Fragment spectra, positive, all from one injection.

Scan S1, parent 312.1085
above 50% of base peak: 162.0557 [C9H8NO2+]
15-50%: 180.0678 [C9H10NO3+],153.0445,135.0336
below 15%: 250.0701,181.0667 [C13H9O+],163.0578,134.0629,106.0677
-> Likely formula C14H17NO7 ([M+H]+, ion C14H18NO7+). Eluted at 3.6 min.

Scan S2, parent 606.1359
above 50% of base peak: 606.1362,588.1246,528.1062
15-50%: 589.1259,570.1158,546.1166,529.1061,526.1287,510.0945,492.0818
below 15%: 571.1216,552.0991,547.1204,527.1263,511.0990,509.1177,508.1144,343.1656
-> Precursor loses H2O to 588.1246, 2 H2O to 570.1158, C2H4O2 to 546.1166. Formula: undetermined. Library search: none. Eluted at 3.7 min.

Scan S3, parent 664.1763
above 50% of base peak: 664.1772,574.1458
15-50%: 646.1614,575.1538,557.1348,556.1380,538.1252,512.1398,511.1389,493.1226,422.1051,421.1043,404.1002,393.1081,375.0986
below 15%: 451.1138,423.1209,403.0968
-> Ranked ion formulas (unconfirmed): C26H34NO19+ 0.28. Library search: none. Eluted at 3.7 min.

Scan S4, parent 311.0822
above 50% of base peak: 156.0779 [C6H10N3O2+]
15-50%: 311.0818 [C12H15N4O4S+ (precursor)],156.0130 [C6H6NO2S+],108.0457 [C6H6NO+]
below 15%: 245.1045 [C12H13N4O2+],230.0803,218.0244 [C6H8N3O4S+],173.0591,157.0815,155.0703,154.0624 [C6H8N3O2+],141.0544,92.0519
-> [M+H]+ of C12H14N4O4S, probably Sulfadimethoxine, COc1cc(NS(=O)(=O)c2ccc(N)cc2)nc(OC)n1. Eluted at 3.9 min.
Possible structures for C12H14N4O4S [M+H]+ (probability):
- Sulfadimethoxine, COc1cc(NS(=O)(=O)c2ccc(N)cc2)nc(OC)n1, p=79%
- sulphamoprine, COc1cc(OC)nc(NS(=O)(=O)c2ccc(N)cc2)n1, p=9%
- Sulfadoxine, COc1ncnc(NS(=O)(=O)c2ccc(N)cc2)c1OC, p=5%
- something else, p=7%

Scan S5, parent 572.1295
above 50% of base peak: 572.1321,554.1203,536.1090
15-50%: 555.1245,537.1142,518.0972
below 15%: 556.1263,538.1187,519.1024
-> Precursor loses H2O to 554.1203, 2 H2O to 536.1090, 3 H2O to 518.0972. Ranked ion formulas (unconfirmed): C23H26NO16+ 0.67. Under C23H26NO16+: assigned ions: 554.1203 C23H24NO15+, 536.1090 C23H22NO14+, 518.0972 C23H20NO13+. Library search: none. Eluted at 3.9 min.

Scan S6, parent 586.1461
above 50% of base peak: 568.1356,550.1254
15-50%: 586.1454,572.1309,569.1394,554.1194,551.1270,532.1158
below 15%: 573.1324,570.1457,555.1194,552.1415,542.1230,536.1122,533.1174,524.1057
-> Precursor loses H2O to 568.1356, CH4O to 554.1194, 2 H2O to 550.1254, 3 H2O to 532.1158. Formula: undetermined. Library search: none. Eluted at 3.9 min.

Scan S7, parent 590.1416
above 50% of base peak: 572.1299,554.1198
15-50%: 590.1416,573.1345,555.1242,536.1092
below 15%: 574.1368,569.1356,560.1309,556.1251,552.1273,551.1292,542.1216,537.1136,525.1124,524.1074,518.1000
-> Precursor loses H2O to 572.1299, 2 H2O to 554.1198, 3 H2O to 536.1092. Ranked ion formulas (unconfirmed): C23H28NO17+ 0.48. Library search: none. Eluted at 3.9 min.

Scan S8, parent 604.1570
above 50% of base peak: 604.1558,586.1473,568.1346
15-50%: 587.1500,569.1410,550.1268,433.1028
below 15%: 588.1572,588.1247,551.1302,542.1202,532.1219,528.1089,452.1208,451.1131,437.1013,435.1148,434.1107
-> Precursor loses H2O to 586.1473, 2 H2O to 568.1346, 3 H2O to 550.1268. Ranked ion formulas (unconfirmed): C24H30NO17+ 0.47. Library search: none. Eluted at 4.0 min.

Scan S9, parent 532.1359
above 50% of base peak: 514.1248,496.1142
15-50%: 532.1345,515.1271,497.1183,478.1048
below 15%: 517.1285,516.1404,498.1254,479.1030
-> Precursor loses H2O to 514.1248, 2 H2O to 496.1142, 3 H2O to 478.1048. Ranked ion formulas (unconfirmed): C21H26NO15+ 0.45. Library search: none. Eluted at 4.1 min.

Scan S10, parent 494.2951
above 50% of base peak: 414.3375 [C27H44NO2+],396.3278 [C27H42NO+]
15-50%: 494.2941 [C27H44NO5S+ (precursor)],415.3412
below 15%: 397.3304
-> Likely formula C27H43NO5S ([M+H]+, ion C27H44NO5S+). Eluted at 4.2 min.

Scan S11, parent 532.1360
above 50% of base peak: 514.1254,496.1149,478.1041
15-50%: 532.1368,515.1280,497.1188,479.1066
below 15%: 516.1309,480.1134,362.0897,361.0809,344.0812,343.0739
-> Precursor loses H2O to 514.1254, 2 H2O to 496.1149, 3 H2O to 478.1041. Ranked ion formulas (unconfirmed): C32H23NO5P+ 0.44. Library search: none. Eluted at 4.2 min.

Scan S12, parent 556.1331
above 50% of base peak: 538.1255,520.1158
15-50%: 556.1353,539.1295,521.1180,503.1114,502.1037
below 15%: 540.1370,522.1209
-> Precursor loses H2O to 538.1255, 2 H2O to 520.1158, 3 H2O to 502.1037. Formula: undetermined. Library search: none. Eluted at 4.2 min.

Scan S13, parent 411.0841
above 50% of base peak: 393.0718 [C20H13N2O7+],375.0621 [C20H11N2O6+]
15-50%: 411.0844 [C20H15N2O8+ (precursor)],394.0757,376.0632,347.0701 [C19H11N2O5+],331.0761 [C19H11N2O4+],322.0518,321.0509 [C17H9N2O5+],319.0713,303.0794 [C18H11N2O3+]
below 15%: 349.0829 [C19H13N2O5+],348.0761,339.0626 [C17H11N2O6+],293.0555,275.0829 [C17H11N2O2+],263.0823 [C16H11N2O2+],247.0856
-> Best ion formula, uncertain: C20H15N2O8+. Eluted at 4.3 min.
Possible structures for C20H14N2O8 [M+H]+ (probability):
- O=C1C=C(Nc2ccc(O)c(C(=O)O)c2)C(=O)C=C1Nc1ccc(O)c(C(=O)O)c1, p=29%
- something else, p=71%

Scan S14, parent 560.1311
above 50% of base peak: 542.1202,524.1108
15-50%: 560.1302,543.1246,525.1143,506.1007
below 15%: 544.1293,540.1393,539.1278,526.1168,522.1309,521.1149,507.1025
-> Precursor loses H2O to 542.1202, 2 H2O to 524.1108, 3 H2O to 506.1007. Ranked ion formulas (unconfirmed): C30H21F3N3O3S+ 0.23; C29H20F2N3O7+ 0.18. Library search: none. Eluted at 4.3 min.

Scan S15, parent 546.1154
above 50% of base peak: 528.1050 [C27H18N3O9+],510.0938 [C27H16N3O8+]
15-50%: 546.1150 [C27H20N3O10+ (precursor)],529.1057,511.0972,493.0835,492.0844 [C27H14N3O7+]
below 15%: 543.3318,530.1145,512.0978,490.2930,482.1008 [C26H16N3O7+],467.0848,464.0926 [C26H14N3O6+],349.0821,337.2462,331.0667
-> Likely formula C27H19N3O10 ([M+H]+, ion C27H20N3O10+). Eluted at 5.0 min.
Possible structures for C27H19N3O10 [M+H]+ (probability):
- O=C(O)c1cc(N=C2C=C(Nc3ccc(O)c(C(=O)O)c3)C(=Nc3ccc(O)c(C(=O)O)c3)C=C2O)ccc1O, p=17%
- something else, p=83%

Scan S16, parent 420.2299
above 50% of base peak: 295.1461 [C18H19N2O2+]
15-50%: 403.0945,296.1490,166.0863 [C9H12NO2+],130.0658 [C9H8N+]
below 15%: 385.0808,277.1377 [C18H17N2O+],180.1005,167.0907
-> Best ion formula, uncertain: C25H30N3O3+. Eluted at 5.0 min.

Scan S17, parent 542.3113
above 50% of base peak: 353.2485 [C24H33O2+],335.2385 [C24H31O+]
15-50%: 506.2911 [C31H40NO5+],488.2792,354.2527,336.2413,317.2274 [C24H29+],307.2434 [C23H31+],243.1396 [C16H19O2+],227.1439 [C16H19O+]
below 15%: 524.3009 [C31H42NO6+],371.2607 [C24H35O3+],308.2450,253.1595 [C18H21O+],236.0930 [C12H14NO4+],225.1653 [C17H21+],199.1487 [C15H19+],162.1133 [C7H16NO3+]
-> Best ion formula, uncertain: C31H44NO7+. Eluted at 5.1 min.
Possible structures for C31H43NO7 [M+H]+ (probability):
- Cc1ccc(OC(=O)CCC(C)C2CCC3C4C(O)CC5CC(O)CCC5(C)C4CC(=O)C23C)c([N+](=O)[O-])c1 (in silico), p=17%
- something else, p=83%

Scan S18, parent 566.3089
above 50% of base peak: 566.3094 [C31H45NNaO7+ (precursor)]
below 15%: 564.2641,549.3052,548.2990 [C31H43NNaO6+],546.2533,530.2894,520.2769,492.3014,491.2999,490.2944 [C29H41NNaO4+],338.2571,337.2552,319.2428,236.0903 [C10H15NNaO4+],227.1458 [C16H19O+],209.1340 [C16H17+],199.1494 [C15H19+],185.1344 [C14H17+]
-> Likely formula C31H45NO7 ([M+Na]+, ion C31H45NNaO7+). Class: Steroids and steroid derivatives. Eluted at 5.4 min.
Possible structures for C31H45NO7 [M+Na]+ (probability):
- CC(CCC(=O)Nc1ccc(O)c(C(=O)O)c1)C1CCC2C3C(O)CC4CC(O)CCC4(C)C3CC(O)C12C (in silico), p=17%
- something else, p=83%

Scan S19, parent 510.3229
above 50% of base peak: 492.3096,236.0935 [C12H14NO4+]
15-50%: 508.3074,493.3135,339.2662,321.2547,201.1646 [C15H21+],187.1511 [C14H19+],177.1293 [C12H17O+],175.1498 [C13H19+],159.1191 [C12H15+],154.0520 [C7H8NO3+],149.1326 [C11H17+],147.1186 [C11H15+],136.0413 [C7H6NO2+],135.1168 [C10H15+],121.1014 [C9H13+],107.0864 [C8H11+]
-> Best ion formula, uncertain: C31H44NO5+. Eluted at 5.8 min.
Possible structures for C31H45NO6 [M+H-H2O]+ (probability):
- CC(CCC(=O)Nc1ccc(O)c(C(=O)O)c1)C1CCC2C3CCC4CC(O)CCC4(C)C3CC(O)C12C (in silico), p=20%
- something else, p=80%

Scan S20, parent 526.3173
above 50% of base peak: 508.3068 [C31H42NO5+]
15-50%: 509.3102,491.2999,490.2955 [C31H40NO4+],355.2641 [C24H35O2+],337.2538 [C24H33O+],236.0926 [C12H14NO4+]
below 15%: 492.3089,338.2574,319.2428 [C24H31+],218.0820 [C12H12NO3+],213.1645 [C16H21+],199.1497 [C15H19+],177.1293 [C12H17O+],161.1341 [C12H17+],159.1181 [C12H15+],147.1181 [C11H15+],136.0402 [C7H6NO2+]
-> Best ion formula, uncertain: C31H44NO6+. Class: Steroids and steroid derivatives. Eluted at 5.8 min.
Possible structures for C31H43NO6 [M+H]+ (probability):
- CC(CCC(=O)Nc1ccc(O)c(C(=O)O)c1)C1CCC2C3C(O)CC4CC(=O)CCC4(C)C3CCC12C (in silico), p=17%
- something else, p=83%

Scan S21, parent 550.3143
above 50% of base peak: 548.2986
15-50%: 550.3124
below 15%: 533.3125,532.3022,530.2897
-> Ion formula C31H45NNaO6+; adduct and structure open. A better scan would help confirm this. Eluted at 5.8 min.

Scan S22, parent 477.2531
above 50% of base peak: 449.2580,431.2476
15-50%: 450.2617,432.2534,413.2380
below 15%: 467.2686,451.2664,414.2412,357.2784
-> Precursor loses CO to 449.2580, CH2O2 to 431.2476, CH2O2 + H2O to 413.2380. Formula: undetermined. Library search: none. Eluted at 5.9 min.

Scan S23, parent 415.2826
above 50% of base peak: 415.2838 [C24H40NaO4+ (precursor)]
15-50%: 413.2402,357.2791
below 15%: 395.2266,358.2815,275.2007,221.1540,215.1811 [C16H23+],195.1377,163.1479,161.1373,149.1351,147.1176 [C11H15+],135.1189 [C10H15+],133.1043,121.1005,119.0879,109.1030 [C8H13+]
-> Likely Deoxycholic acid, CC(CCC(=O)O)C1CCC2C3CCC4CC(O)CCC4(C)C3CC(O)C12C or a close isomer (C24H40O4, [M+Na]+). Eluted at 6.0 min.
Possible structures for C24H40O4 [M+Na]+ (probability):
- Deoxycholic acid, CC(CCC(=O)O)C1CCC2C3CCC4CC(O)CCC4(C)C3CC(O)C12C, p=33%
- CC(CCC(=O)O)C1CCC2C3CCC4CC(O)CCC4(C)C3C(O)CC12C, p=8%
- CC(CCC(=O)O)C1CC(O)C2C3CCC4CC(O)CCC4(C)C3CCC12C, p=4%
- Avideoxycholic acid, CC(CCC(=O)O)C1C(O)CC2C3CCC4CC(O)CCC4(C)C3CCC21C, p=4%
- 1beta,3alpha-Dihydroxy-5beta-cholan-24-oic Acid, CC(CCC(=O)O)C1CCC2C3CCC4CC(O)CC(O)C4(C)C3CCC12C, p=3%
- something else, p=48%

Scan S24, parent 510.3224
above 50% of base peak: 492.3118 [C31H42NO4+],339.2700 [C24H35O+],236.0930 [C12H14NO4+],201.1647 [C15H21+]
15-50%: 493.3154,321.2604 [C24H33+],290.1391 [C16H20NO4+],218.0822 [C12H12NO3+],215.1810 [C16H23+],177.1286 [C12H17O+],175.1497 [C13H19+],161.1333 [C12H17+],159.1187 [C12H15+],149.1341 [C11H17+],147.1183 [C11H15+],135.1187 [C10H15+],133.1027 [C10H13+],121.1023 [C9H13+]
-> Best ion formula, uncertain: C31H44NO5+. Eluted at 6.0 min.
Possible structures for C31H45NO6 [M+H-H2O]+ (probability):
- CC(CCC(=O)Nc1ccc(O)c(C(=O)O)c1)C1CCC2C3CCC4CC(O)CCC4(C)C3CC(O)C12C (in silico), p=20%
- something else, p=80%

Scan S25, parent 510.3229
above 50% of base peak: 492.3123 [C31H42NO4+],339.2703 [C24H35O+],236.0934 [C12H14NO4+],215.1807 [C16H23+],201.1652 [C15H21+]
15-50%: 493.3151,321.2585 [C24H33+],290.1404 [C16H20NO4+],218.0825 [C12H12NO3+],177.1293 [C12H17O+],175.1492 [C13H19+],161.1338 [C12H17+],159.1181 [C12H15+],149.1340 [C11H17+],147.1186 [C11H15+],135.1181 [C10H15+],133.1021 [C10H13+],121.1032 [C9H13+]
-> Best ion formula, uncertain: C31H44NO5+. Eluted at 6.1 min.
Possible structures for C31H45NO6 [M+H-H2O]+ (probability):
- CC(CCC(=O)Nc1ccc(O)c(C(=O)O)c1)C1CCC2C3CCC4CC(O)CCC4(C)C3CC(O)C12C (in silico), p=20%
- something else, p=80%

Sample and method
Organism: Homo sapiens
Acquired on: impact
Clinical group: ulcerative colitis
Material: feces
Treatment: surgery (ileocolonic resection or colectomy)
Data set: SEED Grants - IBD Fecal
Accession: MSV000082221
